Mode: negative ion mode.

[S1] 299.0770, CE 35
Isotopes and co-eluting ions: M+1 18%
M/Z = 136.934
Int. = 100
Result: Ion formula probably C13H15O8-. Possibly formed in the source. Much of the strong signal is not assigned to this ion. Retention 34.5 min.

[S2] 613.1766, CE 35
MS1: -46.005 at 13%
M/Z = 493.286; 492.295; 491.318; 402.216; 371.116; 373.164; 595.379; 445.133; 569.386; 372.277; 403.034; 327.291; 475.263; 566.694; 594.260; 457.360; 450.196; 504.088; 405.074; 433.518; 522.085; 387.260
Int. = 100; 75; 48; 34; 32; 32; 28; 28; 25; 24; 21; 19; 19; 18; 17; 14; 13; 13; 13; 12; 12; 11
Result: Ion formula probably C27H33O16-. A better scan would help confirm this. Much of the strong signal is not assigned to this ion. Retention 34.1 min.

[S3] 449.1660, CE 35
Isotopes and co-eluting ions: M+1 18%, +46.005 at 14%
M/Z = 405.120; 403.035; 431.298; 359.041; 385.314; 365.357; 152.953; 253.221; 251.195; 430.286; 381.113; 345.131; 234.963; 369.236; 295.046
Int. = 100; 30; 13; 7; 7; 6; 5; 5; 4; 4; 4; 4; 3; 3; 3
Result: Ion formula probably C19H29O12-. A better scan would help confirm this. Much of the strong signal is not assigned to this ion. Retention 33.4 min.

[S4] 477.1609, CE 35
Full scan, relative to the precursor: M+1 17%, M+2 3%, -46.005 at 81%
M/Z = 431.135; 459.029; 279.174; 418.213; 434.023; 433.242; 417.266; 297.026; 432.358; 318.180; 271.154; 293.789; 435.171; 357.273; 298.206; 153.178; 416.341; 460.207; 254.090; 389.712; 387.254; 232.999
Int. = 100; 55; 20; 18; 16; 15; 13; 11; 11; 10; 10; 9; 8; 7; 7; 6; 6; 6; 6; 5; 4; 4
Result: Ion formula probably C20H29O13-. Another ion of the same compound would help confirm this. Much of the strong signal is not assigned to this ion. Retention 33.4 min.

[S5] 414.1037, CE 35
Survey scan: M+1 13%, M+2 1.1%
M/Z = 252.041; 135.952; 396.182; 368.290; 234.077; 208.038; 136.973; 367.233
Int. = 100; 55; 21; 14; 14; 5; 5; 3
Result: The ion is C17H20NO11-. A better scan would help confirm this. Retention 34.2 min.

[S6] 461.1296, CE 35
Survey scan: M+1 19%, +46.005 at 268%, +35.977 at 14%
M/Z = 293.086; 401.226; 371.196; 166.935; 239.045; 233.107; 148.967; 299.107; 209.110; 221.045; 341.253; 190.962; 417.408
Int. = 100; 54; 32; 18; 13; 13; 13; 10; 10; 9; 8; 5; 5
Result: Ion formula probably C19H25O13-. A better scan would help confirm this. Much of the strong signal is not assigned to this ion. Retention 33.3 min.

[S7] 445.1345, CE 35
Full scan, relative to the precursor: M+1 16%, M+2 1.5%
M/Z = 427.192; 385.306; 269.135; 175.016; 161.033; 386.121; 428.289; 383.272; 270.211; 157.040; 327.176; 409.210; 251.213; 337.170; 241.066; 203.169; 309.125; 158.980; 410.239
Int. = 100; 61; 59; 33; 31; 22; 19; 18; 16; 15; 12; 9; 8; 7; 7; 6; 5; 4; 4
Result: Ion formula probably C19H25O12-. A better scan would help confirm this. Much of the strong signal is not assigned to this ion. Retention 33.8 min.

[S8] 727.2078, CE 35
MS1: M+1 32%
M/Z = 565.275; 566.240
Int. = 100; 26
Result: Ion formula probably C32H39O19-. A better scan would help confirm this. Much of the strong signal is not assigned to this ion. Retention 34.4 min.

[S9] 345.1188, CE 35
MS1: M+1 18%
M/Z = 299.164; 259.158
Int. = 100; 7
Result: The ion is C15H21O9-. A better scan would help confirm this. Much of the strong signal is not assigned to this ion. Retention 33.3 min.

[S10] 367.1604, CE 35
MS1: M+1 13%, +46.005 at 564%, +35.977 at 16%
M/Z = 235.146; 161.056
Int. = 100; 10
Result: The ion is C15H27O10-. A better scan would help confirm this. Much of the strong signal is not assigned to this ion. Retention 34.1 min.

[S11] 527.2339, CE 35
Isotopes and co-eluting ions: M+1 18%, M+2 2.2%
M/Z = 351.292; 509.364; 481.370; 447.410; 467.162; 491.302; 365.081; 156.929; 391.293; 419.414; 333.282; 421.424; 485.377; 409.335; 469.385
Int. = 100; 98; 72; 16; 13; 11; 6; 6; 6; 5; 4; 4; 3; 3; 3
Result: Ion formula probably C22H39O14-. A better scan would help confirm this. Much of the strong signal is not assigned to this ion. Retention 33.6 min.

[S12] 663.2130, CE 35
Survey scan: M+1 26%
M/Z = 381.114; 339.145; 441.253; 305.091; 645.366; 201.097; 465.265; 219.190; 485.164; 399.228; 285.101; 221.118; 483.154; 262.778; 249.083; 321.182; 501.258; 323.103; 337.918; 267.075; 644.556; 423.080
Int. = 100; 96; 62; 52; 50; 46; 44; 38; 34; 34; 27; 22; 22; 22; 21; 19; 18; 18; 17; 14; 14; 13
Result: The ion is C28H39O18-. A better scan would help confirm this. Much of the strong signal is not assigned to this ion. Retention 34.3 min.

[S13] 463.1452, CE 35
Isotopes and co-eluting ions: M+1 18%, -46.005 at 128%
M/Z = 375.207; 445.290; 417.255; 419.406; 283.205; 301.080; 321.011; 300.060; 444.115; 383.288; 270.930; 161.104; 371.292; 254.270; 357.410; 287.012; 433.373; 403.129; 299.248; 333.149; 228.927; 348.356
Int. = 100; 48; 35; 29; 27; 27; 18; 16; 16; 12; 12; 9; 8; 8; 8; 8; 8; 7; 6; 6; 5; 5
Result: Ion formula probably C19H27O13-. Another ion of the same compound would help confirm this. Much of the strong signal is not assigned to this ion. Retention 34.5 min.

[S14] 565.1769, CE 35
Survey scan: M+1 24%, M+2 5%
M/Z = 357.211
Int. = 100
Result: The ion is C23H33O16-. A better scan would help confirm this. Much of the strong signal is not assigned to this ion. Retention 34.1 min.

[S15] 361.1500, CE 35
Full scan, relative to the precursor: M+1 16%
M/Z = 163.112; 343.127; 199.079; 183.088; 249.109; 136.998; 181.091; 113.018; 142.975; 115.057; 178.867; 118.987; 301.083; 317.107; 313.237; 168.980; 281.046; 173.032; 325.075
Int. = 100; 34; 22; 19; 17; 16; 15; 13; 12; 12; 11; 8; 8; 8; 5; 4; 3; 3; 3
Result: Ion formula probably C16H25O9-. Much of the strong signal is not assigned to this ion. Retention 33.0 min.

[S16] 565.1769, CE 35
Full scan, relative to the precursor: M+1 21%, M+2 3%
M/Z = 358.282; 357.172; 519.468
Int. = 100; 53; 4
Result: The ion is C23H33O16-. A better scan would help confirm this. Much of the strong signal is not assigned to this ion. Retention 34.1 min.

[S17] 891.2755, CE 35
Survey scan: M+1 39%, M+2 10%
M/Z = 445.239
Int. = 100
annotation = C29H33O4-
Result: Ion formula probably C38H51O24-. A better scan would help confirm this. (p = 0.83). Retention 33.9 min.

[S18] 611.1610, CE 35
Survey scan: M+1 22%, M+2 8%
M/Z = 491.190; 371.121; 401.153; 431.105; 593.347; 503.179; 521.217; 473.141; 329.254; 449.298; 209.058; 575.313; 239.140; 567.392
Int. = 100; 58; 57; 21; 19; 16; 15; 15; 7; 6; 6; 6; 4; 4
annotation = -; C13H23O12-; -; C14H23O15-; -; -; -; -; -; -; -; -; -; -
Result: Ion formula probably C27H31O16-. (p = 0.56). Retention 33.7 min.

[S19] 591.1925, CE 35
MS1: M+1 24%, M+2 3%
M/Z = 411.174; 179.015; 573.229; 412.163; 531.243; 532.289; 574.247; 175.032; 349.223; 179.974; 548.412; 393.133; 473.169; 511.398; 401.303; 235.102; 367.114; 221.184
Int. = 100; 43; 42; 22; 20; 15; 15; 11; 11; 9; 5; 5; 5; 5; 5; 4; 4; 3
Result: The ion is C25H35O16-. A better scan would help confirm this. Retention 33.3 min.

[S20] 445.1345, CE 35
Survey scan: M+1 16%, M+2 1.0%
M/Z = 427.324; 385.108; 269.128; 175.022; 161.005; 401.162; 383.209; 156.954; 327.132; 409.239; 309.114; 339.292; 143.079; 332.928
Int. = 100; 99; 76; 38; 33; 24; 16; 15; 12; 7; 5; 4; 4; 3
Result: The ion is C19H25O12-. A better scan would help confirm this. Much of the strong signal is not assigned to this ion. Retention 34.3 min.

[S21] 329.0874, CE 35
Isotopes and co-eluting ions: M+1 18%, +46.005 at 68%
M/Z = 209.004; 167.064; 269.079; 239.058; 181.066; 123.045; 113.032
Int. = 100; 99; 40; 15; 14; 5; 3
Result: Ranked ion formulas (unconfirmed): C13H12F3N4O3- (score 0.12, explains 87%). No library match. Retention 33.3 min.

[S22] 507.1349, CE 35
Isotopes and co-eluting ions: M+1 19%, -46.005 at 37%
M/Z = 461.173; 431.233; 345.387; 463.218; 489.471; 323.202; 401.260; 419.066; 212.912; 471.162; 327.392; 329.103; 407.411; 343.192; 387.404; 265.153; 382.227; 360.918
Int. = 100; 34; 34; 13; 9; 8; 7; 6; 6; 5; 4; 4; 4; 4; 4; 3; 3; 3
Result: Ion formula probably C20H27O15-. Another ion of the same compound would help confirm this. Much of the strong signal is not assigned to this ion. Retention 33.3 min.

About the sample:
Listed for the study as a whole: Petroselinum crispum, blank sample
MS platform: LTQ-FT (Thermo Fisher Scientific)
Sample: organism: Petroselinum crispum; tissue: root; treatment: cultivation shelf grown; cultivar: Paramount
Project: LC-MS analysis of parsley
